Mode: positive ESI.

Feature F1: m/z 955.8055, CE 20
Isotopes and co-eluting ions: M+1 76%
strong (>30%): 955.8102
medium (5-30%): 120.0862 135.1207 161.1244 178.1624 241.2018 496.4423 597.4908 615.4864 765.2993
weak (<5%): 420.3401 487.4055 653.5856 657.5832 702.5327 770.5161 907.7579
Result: The ion is C59H107N2O7+. This ion alone may not settle the call. Observed at 448 s.

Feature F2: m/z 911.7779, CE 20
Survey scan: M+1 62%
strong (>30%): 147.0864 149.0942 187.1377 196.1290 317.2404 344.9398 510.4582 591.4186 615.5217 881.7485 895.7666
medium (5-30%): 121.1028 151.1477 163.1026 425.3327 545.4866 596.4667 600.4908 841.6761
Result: The ion is C57H103N2O6+. This ion alone may not settle the call. Observed at 493 s.

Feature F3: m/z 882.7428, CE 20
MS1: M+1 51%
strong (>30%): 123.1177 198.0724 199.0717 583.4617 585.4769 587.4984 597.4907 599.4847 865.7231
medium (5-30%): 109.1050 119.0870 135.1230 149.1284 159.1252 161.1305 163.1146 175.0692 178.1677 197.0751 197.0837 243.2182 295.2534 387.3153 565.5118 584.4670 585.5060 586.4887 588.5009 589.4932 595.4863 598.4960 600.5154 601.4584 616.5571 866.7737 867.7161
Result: Precursor loses NH3 to 865.7231. Low-mass fragments fit 149.1284 C6H17N2O2+, 123.1177 C9H15+. Observed at 486 s.

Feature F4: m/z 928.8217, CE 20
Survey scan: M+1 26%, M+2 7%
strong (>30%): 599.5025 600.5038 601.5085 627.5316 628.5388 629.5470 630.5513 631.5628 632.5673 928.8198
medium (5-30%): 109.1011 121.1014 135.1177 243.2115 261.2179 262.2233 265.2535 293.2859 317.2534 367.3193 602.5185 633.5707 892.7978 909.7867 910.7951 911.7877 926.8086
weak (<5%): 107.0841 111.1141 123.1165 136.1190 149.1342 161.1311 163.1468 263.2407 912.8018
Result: The ion is C59H108NO6+. What was isolated is the M+2 isotope of that ion. Estimated probability 0.92. Observed at 542 s.

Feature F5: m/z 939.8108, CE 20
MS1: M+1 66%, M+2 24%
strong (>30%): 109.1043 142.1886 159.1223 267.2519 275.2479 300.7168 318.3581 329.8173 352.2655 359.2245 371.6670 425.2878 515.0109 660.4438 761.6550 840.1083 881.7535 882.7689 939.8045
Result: The ion is C59H107N2O6+. This ion alone may not settle the call. Observed at 518 s.

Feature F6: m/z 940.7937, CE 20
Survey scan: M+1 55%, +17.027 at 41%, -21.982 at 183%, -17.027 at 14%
strong (>30%): 599.5109 613.4806 [C39H65O5+] 629.5435 630.5352 643.5352
medium (5-30%): 121.1052 145.1026 147.1242 159.1142 240.1851 241.1964 [C18H25+] 259.2011 277.2079 484.3896 [C32H52O3+•] 584.4708 [C37H62NO4+] 585.4819 599.4556 600.4797 601.5267 614.4995 [C35H68NO7+] 615.7823 625.5190 [C41H69O4+] 629.5070 629.5759 [C41H75NO3+•] 641.5167 [C41H69O5+] 644.5297 645.5255 645.5531 646.5292 647.5562 648.5705 [C44H74NO2+] 866.7172 905.7728 906.7473 907.7706 923.7439
Result: The ion is C59H106NO7+. Class: Glycerolipids. This scan alone may not settle the call. Estimated probability 0.95. Observed at 456 s.

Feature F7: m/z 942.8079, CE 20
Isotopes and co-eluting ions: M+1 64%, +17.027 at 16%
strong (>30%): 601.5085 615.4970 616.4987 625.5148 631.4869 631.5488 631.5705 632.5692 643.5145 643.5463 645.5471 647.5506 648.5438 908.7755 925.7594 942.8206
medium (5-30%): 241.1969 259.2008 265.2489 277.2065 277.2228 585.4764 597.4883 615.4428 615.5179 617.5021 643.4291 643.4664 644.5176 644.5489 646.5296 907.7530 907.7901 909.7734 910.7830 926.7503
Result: The ion is C59H108NO7+. This scan alone may not settle the call. Observed at 473 s.

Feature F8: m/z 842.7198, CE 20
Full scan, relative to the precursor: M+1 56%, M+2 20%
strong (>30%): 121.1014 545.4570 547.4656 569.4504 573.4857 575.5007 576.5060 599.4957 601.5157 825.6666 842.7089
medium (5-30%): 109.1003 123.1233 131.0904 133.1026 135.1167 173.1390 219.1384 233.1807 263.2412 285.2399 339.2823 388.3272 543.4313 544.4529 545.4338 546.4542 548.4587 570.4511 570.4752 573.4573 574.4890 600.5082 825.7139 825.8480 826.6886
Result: The ion is C53H96NO6+. This scan alone may not settle the call. Observed at 469 s.

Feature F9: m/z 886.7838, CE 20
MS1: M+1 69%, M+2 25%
strong (>30%): 587.4982 588.5021 589.5190 [C38H69O4+] 590.5157 [C37H68NO4+] 601.5180 [C39H69O4+] 602.5181 [C38H68NO4+] 886.7883 [C56H104NO6+ (precursor)]
medium (5-30%): 110.1000 121.1022 265.2467 339.2952 590.5441 591.5238 599.5028 [C39H67O4+] 603.5139 603.5391 869.7566 [C56H101O6+ (NH3 lost)] 870.7640
weak (<5%): 109.0998 123.1182 149.1327 [C11H17+] 151.1488 161.1223 175.1461 233.2264 251.2398 263.2399 337.2657 573.4811 576.5348 587.4268 589.3654 604.5261 869.6375
Result: The ion is C56H104NO6+. Class: Glycerolipids. Estimated probability 1.00. Observed at 520 s.

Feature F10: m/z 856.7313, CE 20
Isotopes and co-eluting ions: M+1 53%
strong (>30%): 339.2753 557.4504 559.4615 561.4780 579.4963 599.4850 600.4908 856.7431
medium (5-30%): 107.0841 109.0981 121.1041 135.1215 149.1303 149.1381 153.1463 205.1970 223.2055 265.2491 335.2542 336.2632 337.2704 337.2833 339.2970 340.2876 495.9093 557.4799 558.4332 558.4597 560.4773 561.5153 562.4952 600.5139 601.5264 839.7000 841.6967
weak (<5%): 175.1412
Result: Ion formula probably C54H98NO6+. This scan alone may not settle the call. Observed at 484 s.

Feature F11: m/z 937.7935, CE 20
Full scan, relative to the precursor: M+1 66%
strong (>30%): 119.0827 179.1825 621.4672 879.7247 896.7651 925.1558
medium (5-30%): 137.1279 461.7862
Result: The ion is C59H105N2O6+. This ion alone may not settle the call. Observed at 494 s.

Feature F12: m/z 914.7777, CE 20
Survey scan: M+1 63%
strong (>30%): 603.5334 [C39H71O4+] 604.5356 615.4958 [C39H67O5+] 616.5003
medium (5-30%): 121.1028 135.1175 [C10H15+] 147.1170 [C11H15+] 149.1326 [C11H17+] 187.1473 [C14H19+] 241.1951 [C18H25+] 259.2048 [C18H27O+] 265.2521 [C18H33O+] 277.2147 [C18H29O2+] 339.2858 557.4593 [C36H61O4+] 597.4872 [C39H65O4+] 598.4901 601.5173 [C39H69O4+] 605.5397 617.5089 879.7393 [C57H99O6+ (H2O + NH3 lost)] 880.7477 [C57H100O6+•] 897.7517 [C57H101O7+ (NH3 lost)] 898.7575 914.7740 [C57H104NO7+ (precursor)]
weak (<5%): 109.1008 [C8H13+] 133.1016 159.1181 161.1327 260.2107 315.2322 [C21H31O2+] 339.2979 558.4581 599.4878 880.7164 881.7515
Result: Ion formula probably C57H104NO7+. Observed at 450 s.

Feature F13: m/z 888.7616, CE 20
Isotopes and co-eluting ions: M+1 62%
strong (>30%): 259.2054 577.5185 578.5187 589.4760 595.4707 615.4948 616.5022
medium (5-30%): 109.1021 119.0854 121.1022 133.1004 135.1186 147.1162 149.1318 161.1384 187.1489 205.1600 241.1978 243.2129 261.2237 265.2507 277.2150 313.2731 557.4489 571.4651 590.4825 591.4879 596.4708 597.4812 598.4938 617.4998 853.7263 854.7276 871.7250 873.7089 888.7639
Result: Ion formula probably C55H102NO7+. This scan alone may not settle the call. Observed at 445 s.

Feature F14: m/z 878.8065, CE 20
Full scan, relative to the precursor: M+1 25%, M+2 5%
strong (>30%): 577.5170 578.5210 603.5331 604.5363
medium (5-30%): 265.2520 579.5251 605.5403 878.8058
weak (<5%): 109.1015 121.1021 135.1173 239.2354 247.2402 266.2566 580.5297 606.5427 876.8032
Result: The ion is C55H106NO6+. What was isolated is the M+2 isotope of that ion. Observed at 549 s.

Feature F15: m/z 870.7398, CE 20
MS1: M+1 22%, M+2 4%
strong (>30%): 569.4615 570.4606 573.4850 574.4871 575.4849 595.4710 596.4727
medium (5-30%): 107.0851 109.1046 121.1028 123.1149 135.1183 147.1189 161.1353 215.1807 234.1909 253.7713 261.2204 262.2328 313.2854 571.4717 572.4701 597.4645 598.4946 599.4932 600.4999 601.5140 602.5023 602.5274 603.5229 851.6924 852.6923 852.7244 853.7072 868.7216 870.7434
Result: The ion is C55H98NO6+. What was isolated is the M+2 isotope of that ion. Observed at 474 s.

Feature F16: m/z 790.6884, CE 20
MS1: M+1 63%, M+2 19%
strong (>30%): 491.4055 492.4237 [C27H58NO6+] 493.4230 [C31H57O4+] 494.4220 [C30H56NO4+] 601.5157 [C39H69O4+ (C10H23NO2 lost)]
medium (5-30%): 109.1058 137.1365 155.1483 357.6711 602.4865 602.5186 603.5210 773.6577 790.6766
weak (<5%): 148.1195 149.1356 151.1086 161.1379 163.1505 163.1607 165.1649 175.1525 193.1405 229.1797 245.2342 263.2289 263.2394 265.2443 265.2567 293.2520 435.7013 482.4200 [C29H56NO4+] 483.4946 495.4334 496.4312 522.4623
Result: The ion is C49H92NO6+. Estimated probability 0.99. Observed at 453 s.

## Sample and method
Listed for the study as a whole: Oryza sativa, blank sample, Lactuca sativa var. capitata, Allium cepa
Instrument: Waters Xevo G2 Q-Tof
Sample metadata: organism: Brassica napus; cultivar: Kizakino natane; tissue: seed
Data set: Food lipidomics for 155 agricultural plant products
